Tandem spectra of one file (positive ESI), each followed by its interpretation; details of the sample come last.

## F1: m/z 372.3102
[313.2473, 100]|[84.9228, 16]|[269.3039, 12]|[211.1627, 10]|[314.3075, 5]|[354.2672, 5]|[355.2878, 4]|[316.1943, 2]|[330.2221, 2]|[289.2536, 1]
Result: Composition C21H42NO4+; not identified further. A better scan would help confirm this. Much of the strong signal is not assigned to this ion. tR 13.6 min.

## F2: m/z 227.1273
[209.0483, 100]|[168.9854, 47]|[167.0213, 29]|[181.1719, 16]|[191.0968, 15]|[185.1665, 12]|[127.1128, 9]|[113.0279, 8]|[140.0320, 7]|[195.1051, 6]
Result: Composition C12H19O4+; not identified further. A better scan would help confirm this. Much of the strong signal is not assigned to this ion. tR 4.9 min.

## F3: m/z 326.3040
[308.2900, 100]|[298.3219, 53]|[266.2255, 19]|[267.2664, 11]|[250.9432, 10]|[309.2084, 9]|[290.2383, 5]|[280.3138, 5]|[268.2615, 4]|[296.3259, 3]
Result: Composition C20H40NO2+; not identified further. tR 23.1 min.

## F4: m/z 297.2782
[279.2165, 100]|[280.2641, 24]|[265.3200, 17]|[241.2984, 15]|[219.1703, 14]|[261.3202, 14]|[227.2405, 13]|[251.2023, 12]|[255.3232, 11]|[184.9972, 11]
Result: Best ion formula, uncertain: C19H37O2+. A better scan would help confirm this. Much of the strong signal is not assigned to this ion. tR 25.5 min.

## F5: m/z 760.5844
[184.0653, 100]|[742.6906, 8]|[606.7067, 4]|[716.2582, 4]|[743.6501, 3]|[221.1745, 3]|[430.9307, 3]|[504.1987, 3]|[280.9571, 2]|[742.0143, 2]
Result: Best ion formula, uncertain: C42H83NO8P+. Likely class: Glycerophospholipids. Estimated probability 0.89. tR 25.9 min.

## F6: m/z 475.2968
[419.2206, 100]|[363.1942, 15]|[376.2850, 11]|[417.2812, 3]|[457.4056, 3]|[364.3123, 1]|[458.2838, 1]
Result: Composition C28H44O4P+; not identified further. A better scan would help confirm this. Much of the strong signal is not assigned to this ion. tR 14.3 min.

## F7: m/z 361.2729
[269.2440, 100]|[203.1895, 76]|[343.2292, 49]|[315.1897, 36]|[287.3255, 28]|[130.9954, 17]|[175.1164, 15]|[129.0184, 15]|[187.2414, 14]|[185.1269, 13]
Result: Composition C23H37O3+; not identified further. A better scan would help confirm this. Much of the strong signal is not assigned to this ion. tR 16.7 min.

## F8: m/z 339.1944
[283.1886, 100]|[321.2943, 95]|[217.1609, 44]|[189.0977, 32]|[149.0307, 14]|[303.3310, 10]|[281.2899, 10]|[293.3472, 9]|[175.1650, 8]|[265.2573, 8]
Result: Composition C22H27O3+; not identified further. A better scan would help confirm this. Much of the strong signal is not assigned to this ion. tR 17.3 min.

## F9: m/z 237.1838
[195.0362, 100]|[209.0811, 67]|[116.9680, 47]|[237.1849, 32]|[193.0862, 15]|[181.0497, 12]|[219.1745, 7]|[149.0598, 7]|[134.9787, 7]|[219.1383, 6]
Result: C15H25O2+; most likely C15H24O2 as [M+H]+. No structure assigned. Much of the strong signal is not assigned to this ion. tR 7.7 min.

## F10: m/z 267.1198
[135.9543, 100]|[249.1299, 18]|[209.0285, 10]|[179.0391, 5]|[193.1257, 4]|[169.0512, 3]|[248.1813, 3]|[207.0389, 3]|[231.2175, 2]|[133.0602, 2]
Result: Composition C12H20NaO5+; not identified further. A better scan would help confirm this. Much of the strong signal is not assigned to this ion. tR 3.4 min.

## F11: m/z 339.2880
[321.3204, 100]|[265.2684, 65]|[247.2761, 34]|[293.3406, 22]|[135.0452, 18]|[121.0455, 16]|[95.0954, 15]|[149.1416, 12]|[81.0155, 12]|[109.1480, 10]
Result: Composition C21H39O3+; not identified further. A better scan would help confirm this. Much of the strong signal is not assigned to this ion. tR 19.5 min.

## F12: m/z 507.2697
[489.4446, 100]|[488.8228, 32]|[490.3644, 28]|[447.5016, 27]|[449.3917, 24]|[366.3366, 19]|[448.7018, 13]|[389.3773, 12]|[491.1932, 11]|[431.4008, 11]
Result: Best ion formula, uncertain: C29H40NaO6+. Another ion of the same compound would help confirm this. tR 20.7 min.

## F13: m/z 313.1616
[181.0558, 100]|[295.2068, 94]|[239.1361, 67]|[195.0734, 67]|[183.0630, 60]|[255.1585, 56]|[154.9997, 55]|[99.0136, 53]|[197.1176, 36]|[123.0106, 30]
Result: Best ion formula, uncertain: C14H26NaO6+. A better scan would help confirm this. Much of the strong signal is not assigned to this ion. tR 4.8 min.

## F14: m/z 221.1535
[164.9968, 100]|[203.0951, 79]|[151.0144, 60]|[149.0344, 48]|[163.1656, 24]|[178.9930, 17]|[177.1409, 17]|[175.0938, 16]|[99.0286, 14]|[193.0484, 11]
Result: Best ion formula, uncertain: C14H21O2+. A better scan would help confirm this. Much of the strong signal is not assigned to this ion. tR 12.7 min.

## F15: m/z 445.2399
[445.2407, 100] <C20H38NaO9+ precursor>|[253.1412, 70] <C12H22NaO4+ (C8H16O5 lost)>|[195.0992, 68] <C9H16NaO3+>|[371.2042, 56] <C17H32NaO7+ (C3H6O2 lost)>|[181.0835, 48] <C8H14NaO3+>|[239.1254, 34] <C11H20NaO4+>|[311.1830, 30] <C15H28NaO5+ (C5H10O4 lost)>|[313.1625, 22] <C14H26NaO6+ (C6H12O3 lost)>|[297.1673, 17] <C14H26NaO5+ (C6H12O4 lost)>|[123.0417, 16] <C5H8NaO2+>
Result: Best ion formula, uncertain: C20H38NaO9+. Estimated probability 0.69. tR 3.4 min.

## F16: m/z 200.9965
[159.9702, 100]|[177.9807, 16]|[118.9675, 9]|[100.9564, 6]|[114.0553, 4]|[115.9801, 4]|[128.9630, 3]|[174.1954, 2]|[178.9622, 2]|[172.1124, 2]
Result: Reads as inorganic or metal-containing ion. Estimated probability 0.80. tR 2.3 min.

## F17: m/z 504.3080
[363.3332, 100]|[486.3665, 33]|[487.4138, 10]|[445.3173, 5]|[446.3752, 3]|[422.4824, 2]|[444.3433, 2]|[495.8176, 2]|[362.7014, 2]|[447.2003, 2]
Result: Composition C25H47NO7P+; not identified further. A better scan would help confirm this. tR 18.5 min.

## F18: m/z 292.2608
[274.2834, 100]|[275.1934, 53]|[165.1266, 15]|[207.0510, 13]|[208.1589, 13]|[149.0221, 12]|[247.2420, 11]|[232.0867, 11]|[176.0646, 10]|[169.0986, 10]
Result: Best ion formula, uncertain: C17H35NNaO+. Another ion of the same compound would help confirm this. Much of the strong signal is not assigned to this ion. tR 24.7 min.

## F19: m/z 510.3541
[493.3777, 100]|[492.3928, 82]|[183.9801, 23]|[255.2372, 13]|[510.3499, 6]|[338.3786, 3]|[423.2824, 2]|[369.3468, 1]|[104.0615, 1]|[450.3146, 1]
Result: Best ion formula, uncertain: C25H53NO7P+. Much of the strong signal is not assigned to this ion. tR 20.8 min.

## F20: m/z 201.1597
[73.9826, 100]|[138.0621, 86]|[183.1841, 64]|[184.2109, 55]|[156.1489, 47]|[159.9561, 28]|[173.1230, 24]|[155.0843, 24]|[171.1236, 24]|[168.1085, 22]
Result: Low-mass fragments fit 171.1236 C7H15N4O+, 156.1489 C8H18N3+. tR 3.6 min.

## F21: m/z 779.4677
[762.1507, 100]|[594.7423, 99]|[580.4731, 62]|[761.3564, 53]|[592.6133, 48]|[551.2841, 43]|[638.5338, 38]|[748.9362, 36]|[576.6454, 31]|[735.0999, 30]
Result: Best ion formula, uncertain: C44H68NaO10+. Much of the strong signal is not assigned to this ion. tR 13.8 min.

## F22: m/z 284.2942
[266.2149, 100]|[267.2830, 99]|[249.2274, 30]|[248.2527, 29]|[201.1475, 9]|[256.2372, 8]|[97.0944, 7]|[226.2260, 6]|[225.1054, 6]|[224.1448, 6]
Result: Best ion formula, uncertain: C18H38NO+. Much of the strong signal is not assigned to this ion. tR 21.7 min.

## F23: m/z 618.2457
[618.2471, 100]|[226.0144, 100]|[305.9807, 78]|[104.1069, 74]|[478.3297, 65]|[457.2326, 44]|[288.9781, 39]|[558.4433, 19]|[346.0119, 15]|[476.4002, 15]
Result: Low-mass fragments fit 104.1069 C5H14NO+. Commonly read as 104.1069 (choline), though other structures fit. tR 18.7 min.

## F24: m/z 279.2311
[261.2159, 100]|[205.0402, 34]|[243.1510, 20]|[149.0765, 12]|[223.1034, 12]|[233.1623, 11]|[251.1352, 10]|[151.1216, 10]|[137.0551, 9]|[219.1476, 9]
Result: Composition C18H31O2+; not identified further. A better scan would help confirm this. Much of the strong signal is not assigned to this ion. tR 10.4 min.

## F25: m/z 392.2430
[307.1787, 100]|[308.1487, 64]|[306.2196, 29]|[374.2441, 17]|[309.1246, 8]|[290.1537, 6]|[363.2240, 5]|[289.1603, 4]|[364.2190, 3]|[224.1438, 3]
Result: Formula candidates: C22H34NO5+, score 0.32. tR 14.8 min.

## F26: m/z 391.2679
[373.2585, 100] <C21H33N4O2+ (H2O lost)>|[289.1870, 41]|[307.1935, 20]|[148.9358, 5]|[279.1348, 4]|[374.3559, 3]|[113.0504, 2]|[333.1664, 2]|[166.9655, 1]
Result: C21H35N4O3+; most likely C21H34N4O3 as [M+H]+. No structure assigned. A better scan would help confirm this. Estimated probability 0.87. tR 6.3 min.
Ranked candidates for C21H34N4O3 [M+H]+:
- CCCCC(=O)Nc1cc(NC(=O)CCCC)c(NC(=O)CCCC)cc1N (in silico), p=11%
- CC(C)(C)C(=O)Nc1cc(NC(=O)C(C)(C)C)c(NC(=O)C(C)(C)C)cc1N (in silico), p=5%
- not listed, p=84%

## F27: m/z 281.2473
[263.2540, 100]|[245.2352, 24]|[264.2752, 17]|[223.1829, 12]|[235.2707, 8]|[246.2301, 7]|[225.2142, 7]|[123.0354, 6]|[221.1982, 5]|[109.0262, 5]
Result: Best ion formula, uncertain: C18H33O2+. A better scan would help confirm this. Much of the strong signal is not assigned to this ion. tR 15.4 min.

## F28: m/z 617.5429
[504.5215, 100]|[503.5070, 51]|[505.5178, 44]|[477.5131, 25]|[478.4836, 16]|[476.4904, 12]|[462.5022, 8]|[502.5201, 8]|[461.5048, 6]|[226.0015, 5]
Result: Reads as inorganic or metal-containing ion. Estimated probability 0.65. tR 19.0 min.

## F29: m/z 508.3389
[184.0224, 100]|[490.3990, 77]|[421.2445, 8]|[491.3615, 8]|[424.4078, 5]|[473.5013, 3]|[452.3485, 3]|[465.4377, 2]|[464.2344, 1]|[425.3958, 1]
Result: Composition C25H51NO7P+; not identified further. A better scan would help confirm this. tR 17.0 min.

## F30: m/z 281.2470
[281.2471, 100] <C18H33O2+ precursor>|[104.9922, 29]|[263.2365, 28] <C18H31O+ (H2O lost)>|[264.2402, 27]|[123.1168, 20] <C9H15+ (C9H18O2 lost)>|[109.1010, 18] <C8H13+ (C10H20O2 lost)>|[245.2274, 18] <C18H29+ (2 H2O lost)>|[246.2304, 15]|[95.0855, 15] <C7H11+ (C11H22O2 lost)>|[149.1331, 11] <C11H17+ (C7H16O2 lost)>
Result: Composition C18H33O2+; not identified further. Estimated probability 0.99. tR 13.3 min.

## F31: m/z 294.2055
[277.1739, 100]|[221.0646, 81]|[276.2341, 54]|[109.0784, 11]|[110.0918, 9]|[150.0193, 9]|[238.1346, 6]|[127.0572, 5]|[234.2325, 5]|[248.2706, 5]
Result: Best ion formula, uncertain: C17H28NO3+. Much of the strong signal is not assigned to this ion. tR 12.2 min.

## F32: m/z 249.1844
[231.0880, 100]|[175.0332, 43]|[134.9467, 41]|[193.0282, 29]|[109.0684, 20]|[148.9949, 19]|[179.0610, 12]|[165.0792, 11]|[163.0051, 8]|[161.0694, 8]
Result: Composition C16H25O2+; not identified further. A better scan would help confirm this. Much of the strong signal is not assigned to this ion. tR 21.0 min.

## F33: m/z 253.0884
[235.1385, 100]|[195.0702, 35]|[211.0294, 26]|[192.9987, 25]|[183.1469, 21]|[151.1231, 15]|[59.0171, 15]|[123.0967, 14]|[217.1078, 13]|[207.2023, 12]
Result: No annotation. tR 20.2 min.

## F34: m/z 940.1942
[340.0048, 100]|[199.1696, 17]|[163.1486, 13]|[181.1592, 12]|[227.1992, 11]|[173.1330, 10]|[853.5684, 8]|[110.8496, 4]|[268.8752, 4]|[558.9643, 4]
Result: Low-mass fragments fit 173.1330 C13H17+, 163.1486 C12H19+. tR 27.4 min.

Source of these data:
Source: Homo sapiens
MS platform: LTQ Orbitrap Velos
Study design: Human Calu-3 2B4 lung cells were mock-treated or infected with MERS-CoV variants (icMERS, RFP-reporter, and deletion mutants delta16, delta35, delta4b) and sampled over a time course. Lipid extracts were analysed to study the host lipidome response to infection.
Treatment: icMERS-CoV infection
Method: lipidomics, positive mode
Time: 0 hours
Material: Calu-3 2B4 cells
Dataset: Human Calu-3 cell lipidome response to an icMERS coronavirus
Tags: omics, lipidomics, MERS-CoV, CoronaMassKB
